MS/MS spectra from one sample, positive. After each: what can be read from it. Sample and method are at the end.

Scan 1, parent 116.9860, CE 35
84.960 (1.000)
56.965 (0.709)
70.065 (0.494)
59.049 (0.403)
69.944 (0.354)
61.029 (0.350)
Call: Reads as inorganic or metal-containing ion. A better scan would help confirm this. Confidence 0.78. It comes off at 3.6 min.

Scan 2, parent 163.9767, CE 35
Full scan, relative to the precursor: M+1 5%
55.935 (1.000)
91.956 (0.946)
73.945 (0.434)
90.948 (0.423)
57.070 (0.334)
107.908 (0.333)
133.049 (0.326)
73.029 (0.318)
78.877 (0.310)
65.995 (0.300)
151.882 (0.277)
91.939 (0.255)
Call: Reads as inorganic or metal-containing ion. Confidence 0.80. It comes off at 3.6 min.

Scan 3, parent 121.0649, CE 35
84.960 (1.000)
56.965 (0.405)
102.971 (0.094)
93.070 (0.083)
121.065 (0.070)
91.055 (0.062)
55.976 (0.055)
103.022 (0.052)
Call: Best ion formula, uncertain: C8H9O+. This spectrum alone may not be enough to confirm it. Much of the strong signal is not assigned to this ion. The spectrum may be mixed. It comes off at 3.6 min.

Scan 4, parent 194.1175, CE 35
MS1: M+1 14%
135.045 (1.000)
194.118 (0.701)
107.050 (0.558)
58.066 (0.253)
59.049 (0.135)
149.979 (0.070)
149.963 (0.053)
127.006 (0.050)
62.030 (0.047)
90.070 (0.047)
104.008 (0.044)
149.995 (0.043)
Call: [M]+ of C11H16NO2; best candidate, uncertain: (4-carboxyphenyl)methyl-trimethylazanium, C[N+](C)(C)Cc1ccc(C(=O)O)cc1. Confidence 0.55. It comes off at 3.6 min.
Candidates for C11H16NO2 [M]+, with the chance of each: (4-carboxyphenyl)methyl-trimethylazanium, C[N+](C)(C)Cc1ccc(C(=O)O)cc1, p=0.55; (3-carboxyphenyl)methyl-trimethylazanium, C[N+](C)(C)Cc1cccc(C(=O)O)c1, p=0.06; none of these, p=0.39
Annotated peaks: 58.066 = C3H8N+ (C8H8O2 lost); 59.049 = C3H7O+ (C8H9NO lost); 107.050 = C7H7O+ (C4H9NO lost); 135.045 = C8H7O2+ (C3H9N lost); 194.118 = C11H16NO2+ (precursor)

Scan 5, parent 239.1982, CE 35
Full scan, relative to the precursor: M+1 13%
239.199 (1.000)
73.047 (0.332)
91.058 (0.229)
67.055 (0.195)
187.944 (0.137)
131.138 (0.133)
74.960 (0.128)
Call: Reads as siloxane background ion. A better scan would help confirm this. Confidence 0.93. It comes off at 3.7 min.

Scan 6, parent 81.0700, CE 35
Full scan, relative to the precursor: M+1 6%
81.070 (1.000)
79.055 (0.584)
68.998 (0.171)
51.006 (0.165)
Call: Best ion formula, uncertain: C6H9+. It comes off at 3.7 min.

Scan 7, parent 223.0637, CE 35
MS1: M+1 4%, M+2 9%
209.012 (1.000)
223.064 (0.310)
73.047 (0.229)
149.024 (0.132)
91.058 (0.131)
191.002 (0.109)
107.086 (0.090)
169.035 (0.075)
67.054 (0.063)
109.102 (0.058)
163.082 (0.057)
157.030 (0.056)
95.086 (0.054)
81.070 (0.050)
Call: Reads as metal adduct ion. Confidence 0.55. It comes off at 3.7 min.

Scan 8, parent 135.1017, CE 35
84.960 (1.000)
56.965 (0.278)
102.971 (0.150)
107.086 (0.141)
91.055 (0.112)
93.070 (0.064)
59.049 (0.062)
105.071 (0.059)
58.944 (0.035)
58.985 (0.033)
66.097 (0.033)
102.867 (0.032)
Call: Best ion formula, uncertain: C6H15O3+. Much of the strong signal is not assigned to this ion. The spectrum may be mixed. It comes off at 3.7 min.

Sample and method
Organism or sample type: Vibrio cholerae
MS platform: Thermo Fusion Orbitrap
Run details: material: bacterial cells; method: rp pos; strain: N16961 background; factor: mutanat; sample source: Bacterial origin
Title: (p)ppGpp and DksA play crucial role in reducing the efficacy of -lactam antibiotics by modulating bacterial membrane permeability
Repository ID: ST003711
